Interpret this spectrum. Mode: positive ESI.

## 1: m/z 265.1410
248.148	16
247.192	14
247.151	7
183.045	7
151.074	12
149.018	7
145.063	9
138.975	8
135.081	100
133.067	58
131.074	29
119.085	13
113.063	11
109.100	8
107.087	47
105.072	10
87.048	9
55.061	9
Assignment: The ion is C15H21O4+. This scan alone may not settle the call. Retention 29 s.

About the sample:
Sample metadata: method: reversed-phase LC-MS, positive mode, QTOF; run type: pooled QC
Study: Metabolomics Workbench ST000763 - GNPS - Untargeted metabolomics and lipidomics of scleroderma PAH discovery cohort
